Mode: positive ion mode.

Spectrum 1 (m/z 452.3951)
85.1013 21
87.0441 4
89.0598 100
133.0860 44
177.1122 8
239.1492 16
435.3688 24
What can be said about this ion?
Likely CCCCCCCCCCCCCCOCCOCCOCCOCCOCCO or a close isomer (C24H50O6, [M+NH4]+). Class: Organooxygen compounds. Estimated probability 0.72. tR 416 s.
Ranked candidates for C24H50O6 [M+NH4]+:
- CCCCCCCCCCCCCCOCCOCCOCCOCCOCCO (0.72)
- not listed (0.28)
Peaks:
- 435.3688 = C24H51O6+
- 239.1492 = C10H23O6+
- 87.0441 = C4H7O2+
- 85.1013 = C6H13+

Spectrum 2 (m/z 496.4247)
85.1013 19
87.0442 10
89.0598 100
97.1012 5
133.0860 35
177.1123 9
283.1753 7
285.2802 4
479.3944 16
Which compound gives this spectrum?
By mass alone: 133.0860 C6H13O3+, 89.0598 C4H9O2+, 87.0442 C4H7O2+, 85.1013 C6H13+. Often a marker: 133.0860 (polyethylene glycol unit), 89.0598 (polyethylene glycol unit); isomers are possible. Formula: undetermined. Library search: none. tR 418 s.

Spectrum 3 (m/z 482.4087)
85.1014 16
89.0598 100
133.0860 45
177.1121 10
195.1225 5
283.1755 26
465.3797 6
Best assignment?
By mass alone: 133.0860 C6H13O3+, 89.0598 C4H9O2+, 85.1014 C6H13+. Often a marker: 133.0860 (polyethylene glycol unit), 89.0598 (polyethylene glycol unit); isomers are possible. Formula: undetermined. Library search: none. tR 408 s.

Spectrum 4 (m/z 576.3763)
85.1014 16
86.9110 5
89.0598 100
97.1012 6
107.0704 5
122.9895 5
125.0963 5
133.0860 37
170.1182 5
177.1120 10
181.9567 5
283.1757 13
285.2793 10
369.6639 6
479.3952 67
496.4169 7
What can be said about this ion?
[M+NH4]+ of C26H54O10S; a weak lead is CCCCCCCCCCCCCCOCCOCCOCCOCCOCCOCCOS(=O)(=O)O or something close to it. Class: Organic sulfuric acids and derivatives. Estimated probability 0.52. tR 419 s.
Ranked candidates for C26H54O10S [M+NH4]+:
- CCCCCCCCCCCCCCOCCOCCOCCOCCOCCOCCOS(=O)(=O)O (0.52)
- not listed (0.48)
Peaks:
- 479.3952 = C26H55O7+
- 285.2793 = C18H37O2+
- 283.1757 = C12H27O7+
- 177.1120 = C8H17O4+
- 170.1182 = C9H16NO2+
- 133.0860 = C6H13O3+
- 125.0963 = C8H13O+
- 107.0704 = C4H11O3+
- 97.1012 = C7H13+
- 89.0598 = C4H9O2+
- 85.1014 = C6H13+

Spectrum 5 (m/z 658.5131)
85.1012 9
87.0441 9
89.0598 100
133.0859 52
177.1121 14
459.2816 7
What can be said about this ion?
C33H72NO11+; most likely C33H68O11 as [M+NH4]+. No structure assigned. Class: Organooxygen compounds. Estimated probability 0.78. tR 405 s.
Ranked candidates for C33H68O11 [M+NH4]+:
- C13-Alcohol-10-ethoxylate, CCCCCCCCCCCCCOCCOCCOCCOCCOCCOCCOCCOCCOCCOCCO (0.23)
- CCCCCCCCCCCC(C)OCCOCCOCCOCCOCCOCCOCCOCCOCCOCCO (0.20)
- CC(C)CCCCCCCCCCOCCOCCOCCOCCOCCOCCOCCOCCOCCOCCO (0.05)
- not listed (0.52)
Peaks:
- 177.1121 = C8H17O4+
- 133.0859 = C6H13O3+
- 89.0598 = C4H9O2+
- 87.0441 = C4H7O2+
- 85.1012 = C6H13+

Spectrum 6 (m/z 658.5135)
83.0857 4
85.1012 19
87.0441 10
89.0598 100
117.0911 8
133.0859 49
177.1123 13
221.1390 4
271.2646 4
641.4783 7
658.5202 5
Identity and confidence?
By mass alone: 133.0859 C6H13O3+, 117.0911 C6H13O2+, 89.0598 C4H9O2+, 87.0441 C4H7O2+, 85.1012 C6H13+. Often a marker: 133.0859 (polyethylene glycol unit), 89.0598 (polyethylene glycol unit); isomers are possible. Formula: undetermined. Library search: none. tR 411 s.

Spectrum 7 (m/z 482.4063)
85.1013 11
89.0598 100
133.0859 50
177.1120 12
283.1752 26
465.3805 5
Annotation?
C25H56NO7+; most likely C25H52O7 as [M+NH4]+. No structure assigned. Class: Organooxygen compounds. Estimated probability 0.88. tR 409 s.
Ranked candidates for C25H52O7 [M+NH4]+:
- CCCCCCCCCCCCCOCCOCCOCCOCCOCCOCCO (0.27)
- CCCCCCCCCCCC(C)OCCOCCOCCOCCOCCOCCO (in silico) (0.08)
- not listed (0.65)
Peaks:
- 283.1752 = C12H27O7+
- 85.1013 = C6H13+

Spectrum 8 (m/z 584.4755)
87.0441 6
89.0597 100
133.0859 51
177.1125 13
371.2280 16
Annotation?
[M+NH4]+ of C30H62O9; a weak lead is CCCCCCCCCCCCCCOCCOCCOCCOCCOCCOCCOCCOCCO or something close to it. Class: Organooxygen compounds. Estimated probability 0.63. tR 428 s.
Ranked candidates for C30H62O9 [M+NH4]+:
- CCCCCCCCCCCCCCOCCOCCOCCOCCOCCOCCOCCOCCO (0.63)
- not listed (0.37)
Peaks:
- 371.2280 = C16H35O9+
- 177.1125 = C8H17O4+
- 133.0859 = C6H13O3+
- 89.0597 = C4H9O2+
- 87.0441 = C4H7O2+

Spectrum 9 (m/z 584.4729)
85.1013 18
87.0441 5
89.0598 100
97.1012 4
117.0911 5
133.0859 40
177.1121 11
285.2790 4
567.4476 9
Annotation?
[M+NH4]+ of C30H62O9; a weak lead is CCCCCCCCCCCCCCOCCOCCOCCOCCOCCOCCOCCOCCO or something close to it. Class: Organooxygen compounds. Estimated probability 0.65. tR 420 s.
Ranked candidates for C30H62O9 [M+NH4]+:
- CCCCCCCCCCCCCCOCCOCCOCCOCCOCCOCCOCCOCCO (0.65)
- not listed (0.35)
Peaks:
- 567.4476 = C30H63O9+
- 285.2790 = C18H37O2+
- 177.1121 = C8H17O4+
- 133.0859 = C6H13O3+
- 117.0911 = C6H13O2+
- 97.1012 = C7H13+
- 89.0598 = C4H9O2+
- 87.0441 = C4H7O2+
- 85.1013 = C6H13+

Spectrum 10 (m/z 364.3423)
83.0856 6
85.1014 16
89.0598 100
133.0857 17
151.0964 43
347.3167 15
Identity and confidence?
[M+NH4]+ of C20H42O4; a weak lead is 2-[2-(2-tetradecoxyethoxy)ethoxy]ethanol, CCCCCCCCCCCCCCOCCOCCOCCO or something close to it. Class: Organooxygen compounds. Estimated probability 0.61. tR 408 s.
Ranked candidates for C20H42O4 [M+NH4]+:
- 2-[2-(2-tetradecoxyethoxy)ethoxy]ethanol, CCCCCCCCCCCCCCOCCOCCOCCO (0.61)
- not listed (0.39)
Peaks:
- 151.0964 = C6H15O4+
- 85.1014 = C6H13+
- 83.0856 = C6H11+

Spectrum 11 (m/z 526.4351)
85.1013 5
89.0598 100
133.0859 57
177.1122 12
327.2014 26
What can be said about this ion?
By mass alone: 133.0859 C6H13O3+, 89.0598 C4H9O2+. Often a marker: 133.0859 (polyethylene glycol unit), 89.0598 (polyethylene glycol unit); isomers are possible. Formula: undetermined. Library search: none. tR 409 s.

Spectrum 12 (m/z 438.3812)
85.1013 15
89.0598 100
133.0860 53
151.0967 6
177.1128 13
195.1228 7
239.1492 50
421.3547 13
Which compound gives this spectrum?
Precursor loses NH3 to 421.3547. By mass alone: 151.0967 C6H15O4+, 133.0860 C6H13O3+, 89.0598 C4H9O2+, 85.1013 C6H13+. Often a marker: 133.0860 (polyethylene glycol unit), 89.0598 (polyethylene glycol unit); isomers are possible. Formula: undetermined. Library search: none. tR 409 s.

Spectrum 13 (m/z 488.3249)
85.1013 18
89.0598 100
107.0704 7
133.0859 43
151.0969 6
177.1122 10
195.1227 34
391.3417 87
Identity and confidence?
Likely CCCCCCCCCCCCCCOCCOCCOCCOCCOS(=O)(=O)O or a close isomer (C22H46O8S, [M+NH4]+). Class: Organic sulfuric acids and derivatives. Estimated probability 0.74. tR 412 s.
Ranked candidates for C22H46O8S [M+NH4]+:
- CCCCCCCCCCCCCCOCCOCCOCCOCCOS(=O)(=O)O (0.74)
- not listed (0.26)
Peaks:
- 391.3417 = C22H47O5+
- 195.1227 = C8H19O5+
- 177.1122 = C8H17O4+
- 151.0969 = C6H15O4+
- 133.0859 = C6H13O3+
- 107.0704 = C4H11O3+
- 89.0598 = C4H9O2+
- 85.1013 = C6H13+

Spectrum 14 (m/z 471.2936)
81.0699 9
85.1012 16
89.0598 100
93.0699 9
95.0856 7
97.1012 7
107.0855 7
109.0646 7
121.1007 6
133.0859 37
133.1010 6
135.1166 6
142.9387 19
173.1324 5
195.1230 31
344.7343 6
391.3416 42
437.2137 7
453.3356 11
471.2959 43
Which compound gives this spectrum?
By mass alone: 173.1324 C13H17+, 135.1166 C10H15+, 133.1010 C10H13+, 133.0859 C6H13O3+, 121.1007 C9H13+, 109.0646 C7H9O+, 107.0855 C8H11+, 97.1012 C7H13+, 95.0856 C7H11+, 93.0699 C7H9+, 89.0598 C4H9O2+, 85.1012 C6H13+, 81.0699 C6H9+. Often a marker: 133.0859 (polyethylene glycol unit), 89.0598 (polyethylene glycol unit); isomers are possible. Formula: undetermined. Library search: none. tR 409 s.

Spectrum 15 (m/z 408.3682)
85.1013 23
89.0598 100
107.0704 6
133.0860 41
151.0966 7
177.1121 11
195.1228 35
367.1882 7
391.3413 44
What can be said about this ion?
[M+NH4]+ of C22H46O5; a weak lead is 2-[2-[2-(2-tetradecoxyethoxy)ethoxy]ethoxy]ethanol, CCCCCCCCCCCCCCOCCOCCOCCOCCO or something close to it. Class: Organooxygen compounds. Estimated probability 0.68. tR 412 s.
Ranked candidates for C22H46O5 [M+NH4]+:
- 2-[2-[2-(2-tetradecoxyethoxy)ethoxy]ethoxy]ethanol, CCCCCCCCCCCCCCOCCOCCOCCOCCO (0.68)
- not listed (0.32)
Peaks:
- 391.3413 = C22H47O5+
- 195.1228 = C8H19O5+
- 151.0966 = C6H15O4+
- 107.0704 = C4H11O3+
- 85.1013 = C6H13+

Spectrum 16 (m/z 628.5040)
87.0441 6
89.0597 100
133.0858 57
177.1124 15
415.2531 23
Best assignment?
By mass alone: 133.0858 C6H13O3+, 89.0597 C4H9O2+, 87.0441 C4H7O2+. Often a marker: 133.0858 (polyethylene glycol unit), 89.0597 (polyethylene glycol unit); isomers are possible. Formula: undetermined. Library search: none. tR 427 s.

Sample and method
Source given for the study: Homo sapiens
MS platform: Q Exactive
Material: surface swab
Setting: house
Extract: ethanol
Dataset: Homechem LCMS data
MassIVE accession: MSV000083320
